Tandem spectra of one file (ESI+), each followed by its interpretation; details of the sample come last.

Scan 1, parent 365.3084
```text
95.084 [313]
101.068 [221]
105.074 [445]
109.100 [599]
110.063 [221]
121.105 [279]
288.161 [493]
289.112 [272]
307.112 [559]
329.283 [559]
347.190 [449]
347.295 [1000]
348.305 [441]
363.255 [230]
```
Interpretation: Tentative composition C23H41O3+. Much of the strong signal is not assigned to this ion. RT = 890 s

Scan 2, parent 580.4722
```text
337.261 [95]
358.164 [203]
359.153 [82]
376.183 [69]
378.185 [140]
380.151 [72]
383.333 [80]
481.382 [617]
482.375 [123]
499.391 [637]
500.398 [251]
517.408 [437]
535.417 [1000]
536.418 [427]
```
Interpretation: Formula candidates: C38H62NO3+, score 0.21. Mass differences fit C2H7N to 535.417. RT = 894 s

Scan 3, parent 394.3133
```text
98.096 [86] C6H12N+
99.105 [6]
105.070 [8] C8H9+
133.102 [6] C10H13+
144.084 [8]
378.292 [10]
379.285 [8]
392.300 [18]
394.315 [1000] C27H40NO+ precursor
```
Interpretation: Likely formula C27H39NO ([M+H]+, ion C27H40NO+). (p = 0.73). RT = 895 s

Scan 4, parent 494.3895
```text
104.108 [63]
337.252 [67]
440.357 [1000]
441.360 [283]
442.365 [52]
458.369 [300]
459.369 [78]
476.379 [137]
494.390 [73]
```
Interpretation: Mass differences fit H2O to 476.379, 2 H2O to 458.369, 3 H2O to 440.357. Small ions: 104.108 C5H14NO+. RT = 904 s

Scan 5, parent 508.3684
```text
100.073 [219]
337.257 [106] C17H37O6+ (C12H13N lost)
342.165 [43]
454.335 [1000] C29H44NO3+ (3 H2O lost)
455.338 [281]
472.348 [295] C29H46NO4+ (2 H2O lost)
473.347 [87]
490.360 [158]
```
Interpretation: Likely Val-CA, CC(C)C(NC(=O)CCC(C)C1CCC2C3C(O)CC4CC(O)CCC4(C)C3CC(O)C12C)C(=O)O or a close isomer (C29H49NO6, [M+H]+). (p = 0.71). RT = 906 s

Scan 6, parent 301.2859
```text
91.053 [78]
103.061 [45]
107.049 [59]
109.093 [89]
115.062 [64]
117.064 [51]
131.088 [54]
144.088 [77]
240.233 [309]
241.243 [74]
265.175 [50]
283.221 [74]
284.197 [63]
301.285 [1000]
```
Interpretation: Tentative composition C17H37N2O2+. RT = 911 s

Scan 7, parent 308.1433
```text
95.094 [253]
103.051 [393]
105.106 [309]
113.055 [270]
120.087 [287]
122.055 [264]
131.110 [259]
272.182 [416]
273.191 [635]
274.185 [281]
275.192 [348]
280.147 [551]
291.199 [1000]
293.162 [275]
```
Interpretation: Mass differences fit CO to 280.147. RT = 914 s

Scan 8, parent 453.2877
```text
91.052 [94]
105.069 [227] C8H9+
107.087 [195] C8H11+
109.101 [117] C8H13+
117.066 [56]
119.086 [94] C9H11+
133.104 [57]
255.215 [124]
273.224 [1000] C19H29O+ (C6H12O6 lost)
274.228 [184]
399.255 [64] C25H35O4+ (3 H2O lost)
400.260 [56]
437.339 [65]
451.215 [67]
```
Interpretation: Tentative composition C25H41O7+. (p = 0.63). RT = 917 s.
Ranked candidates for C25H40O7 [M+H]+: epiandrosterone 3-glucoside, CC12CCC3C(CCC4CC(OC5OC(CO)C(O)C(O)C5O)CCC43C)C1CCC2=O, p=0.19 | not listed, p=0.81

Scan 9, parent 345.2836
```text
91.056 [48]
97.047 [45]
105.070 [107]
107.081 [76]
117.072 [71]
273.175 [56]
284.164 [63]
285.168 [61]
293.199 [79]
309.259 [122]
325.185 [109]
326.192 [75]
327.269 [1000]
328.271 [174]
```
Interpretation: Formula candidates: C20H41O2S+, score 0.43. RT = 925 s

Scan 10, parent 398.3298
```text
105.066 [69]
309.259 [142] C23H33+ (H11NO4 lost)
327.273 [1000] C23H35O+ (H9NO3 lost)
328.270 [200]
345.279 [484] C23H37O2+ (2 H2O + NH3 lost)
346.286 [93]
365.160 [95]
```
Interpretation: Tentative composition C23H44NO4+. (p = 0.67). RT = 925 s

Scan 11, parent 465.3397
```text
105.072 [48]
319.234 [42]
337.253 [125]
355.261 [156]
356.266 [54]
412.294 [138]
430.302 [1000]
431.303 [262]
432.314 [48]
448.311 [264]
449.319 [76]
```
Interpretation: Mass differences fit NH3 to 448.311, H2O + NH3 to 430.302. RT = 929 s

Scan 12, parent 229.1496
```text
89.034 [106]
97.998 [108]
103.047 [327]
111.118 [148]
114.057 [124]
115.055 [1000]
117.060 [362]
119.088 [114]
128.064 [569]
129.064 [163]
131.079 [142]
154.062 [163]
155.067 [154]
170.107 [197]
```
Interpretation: Small ions: 111.118 C8H15+. RT = 931 s

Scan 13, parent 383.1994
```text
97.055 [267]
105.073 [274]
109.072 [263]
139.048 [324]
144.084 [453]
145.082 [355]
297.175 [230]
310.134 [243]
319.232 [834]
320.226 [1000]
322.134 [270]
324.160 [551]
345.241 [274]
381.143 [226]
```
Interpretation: Unassigned. RT = 933 s

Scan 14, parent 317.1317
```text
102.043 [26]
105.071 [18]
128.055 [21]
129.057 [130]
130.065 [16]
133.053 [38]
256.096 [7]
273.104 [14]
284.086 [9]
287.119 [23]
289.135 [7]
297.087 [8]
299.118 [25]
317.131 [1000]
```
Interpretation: Formula candidates: C17H18FN2O3+, score 0.62. The first would be C17H17FN2O3 as [M+H]+. Under C17H18FN2O3+: fragment formulas: 299.118 C17H16FN2O2+, 289.135 C16H18FN2O2+, 287.119 C16H16FN2O2+, 273.104 C15H14FN2O2+, 256.096 C15H14NO3+. Mass differences fit H2O to 299.118, CH2O to 287.119. RT = 940 s

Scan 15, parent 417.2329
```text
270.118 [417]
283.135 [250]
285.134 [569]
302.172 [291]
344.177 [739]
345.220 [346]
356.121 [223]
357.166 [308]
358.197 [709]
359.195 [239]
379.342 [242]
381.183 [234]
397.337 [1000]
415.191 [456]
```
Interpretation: Not annotated. RT = 943 s

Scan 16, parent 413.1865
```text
167.063 [48]
266.130 [1000] C16H16N3O+ (C5H9NO4 lost)
267.133 [166]
294.127 [333] C17H16N3O2+ (C4H9NO3 lost)
395.171 [103] C21H23N4O4+ (H2O lost)
```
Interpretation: Tentative composition C21H25N4O5+. (p = 0.57). RT = 947 s

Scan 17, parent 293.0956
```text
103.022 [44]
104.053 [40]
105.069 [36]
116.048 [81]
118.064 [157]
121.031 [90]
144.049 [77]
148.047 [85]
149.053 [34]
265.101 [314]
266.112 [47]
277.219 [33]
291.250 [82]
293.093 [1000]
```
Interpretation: Formula candidates: C14H17N2O3S+, score 0.15. Mass differences fit CO to 265.101. RT = 954 s

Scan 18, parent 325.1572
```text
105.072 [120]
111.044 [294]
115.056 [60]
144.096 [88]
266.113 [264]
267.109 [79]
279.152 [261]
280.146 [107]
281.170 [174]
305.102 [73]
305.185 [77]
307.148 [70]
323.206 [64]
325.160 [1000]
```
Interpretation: Mass differences fit H2O to 307.148, CH2O2 to 279.152. RT = 955 s

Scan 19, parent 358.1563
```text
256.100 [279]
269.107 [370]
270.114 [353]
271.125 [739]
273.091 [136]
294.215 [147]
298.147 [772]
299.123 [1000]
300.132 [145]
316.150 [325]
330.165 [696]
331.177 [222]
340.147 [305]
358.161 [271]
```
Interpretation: Formula candidates: C20H25NO3P+, score 0.85. The first would be C20H24NO3P as [M+H]+. Mass differences fit H2O to 340.147. RT = 956 s

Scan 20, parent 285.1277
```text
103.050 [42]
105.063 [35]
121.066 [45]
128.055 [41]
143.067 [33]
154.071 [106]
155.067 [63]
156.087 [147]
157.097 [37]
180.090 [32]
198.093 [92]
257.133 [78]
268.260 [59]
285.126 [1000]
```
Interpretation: Mass differences fit CO to 257.133, C6H12O6 to 105.063. RT = 958 s

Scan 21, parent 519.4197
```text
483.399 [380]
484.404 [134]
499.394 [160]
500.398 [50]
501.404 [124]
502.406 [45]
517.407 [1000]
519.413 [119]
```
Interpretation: Formula candidates: C31H55N2O4+, score 0.12. Mass differences fit H2O to 501.404, 2 H2O to 483.399. RT = 959 s

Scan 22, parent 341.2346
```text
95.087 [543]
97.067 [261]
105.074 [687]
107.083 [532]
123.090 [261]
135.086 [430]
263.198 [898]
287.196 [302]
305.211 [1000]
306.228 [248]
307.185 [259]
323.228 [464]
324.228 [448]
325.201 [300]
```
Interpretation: Tentative composition C19H33O5+. The call may need more than this one scan. Much of the strong signal is not assigned to this ion. RT = 966 s

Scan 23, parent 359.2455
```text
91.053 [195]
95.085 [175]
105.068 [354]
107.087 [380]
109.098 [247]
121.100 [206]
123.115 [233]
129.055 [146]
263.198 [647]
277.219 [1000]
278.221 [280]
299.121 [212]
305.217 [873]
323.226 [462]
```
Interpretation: Mass differences fit 2 H2O to 323.226. Small ions: 107.087 C8H11+. RT = 967 s

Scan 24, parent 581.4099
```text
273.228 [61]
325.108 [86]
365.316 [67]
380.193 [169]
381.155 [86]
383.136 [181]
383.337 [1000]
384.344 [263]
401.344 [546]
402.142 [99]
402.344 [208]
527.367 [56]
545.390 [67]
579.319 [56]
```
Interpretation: Tentative composition C33H57O8+. This scan alone may not settle the call. RT = 971 s

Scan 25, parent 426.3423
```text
98.096 [77] C6H12N+
105.069 [26] C8H9+
337.246 [20]
353.144 [18]
353.261 [53]
355.256 [49]
371.251 [24]
380.333 [388] C27H42N+ (CH2O2 lost)
381.337 [71]
391.317 [44]
393.255 [20]
396.240 [19]
424.321 [29]
426.339 [1000] C28H44NO2+ precursor
```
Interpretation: Tentative composition C28H44NO2+. This scan alone may not settle the call. (p = 0.77). RT = 972 s

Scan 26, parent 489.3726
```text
99.092 [62] C5H11N2+
105.070 [52] C8H9+
275.080 [189]
319.243 [54]
337.256 [238]
435.340 [1000] C29H43N2O+ (3 H2O lost)
436.347 [379]
437.347 [55]
453.355 [58]
```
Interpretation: Tentative composition C29H49N2O4+. (p = 0.51). RT = 974 s

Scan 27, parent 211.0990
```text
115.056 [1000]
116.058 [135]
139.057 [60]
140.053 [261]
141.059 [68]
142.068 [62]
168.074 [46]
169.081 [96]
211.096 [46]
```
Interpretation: Formula candidates: C11H15O4+, score 0.10. RT = 976 s

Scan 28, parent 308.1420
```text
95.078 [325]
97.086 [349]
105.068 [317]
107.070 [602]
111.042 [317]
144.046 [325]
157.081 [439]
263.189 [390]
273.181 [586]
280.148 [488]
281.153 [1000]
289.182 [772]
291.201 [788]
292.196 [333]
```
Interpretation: Mass differences fit CO to 280.148. Small ions: 107.070 C4H11O3+. RT = 977 s

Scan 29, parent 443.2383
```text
312.119 [36]
313.128 [54]
327.261 [45]
341.169 [148] C23H21N2O+ (C5H10O2 lost)
342.177 [47]
345.276 [51]
357.125 [93] C22H17N2O3+ (C6H14 lost)
358.130 [48]
371.160 [72]
386.162 [166]
387.179 [64]
415.205 [284] C26H27N2O3+ (C2H4 lost)
416.213 [42]
443.237 [1000] C28H31N2O3+ precursor
```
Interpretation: Tentative composition C28H31N2O3+. (p = 0.79). RT = 986 s

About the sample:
Source: Micromonospora craterilacus
MS platform: micrOTOF-Q II
Study design: Marine bacterial isolates were grown in A1 liquid medium and extracted with ethyl acetate for molecular networking. The runs cover different isolates plus a medium control.
Preparation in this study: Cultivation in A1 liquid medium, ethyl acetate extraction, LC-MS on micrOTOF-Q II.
Medium: A1 liquid medium
Extract: ethyl acetate
Material: culture extract
Dataset: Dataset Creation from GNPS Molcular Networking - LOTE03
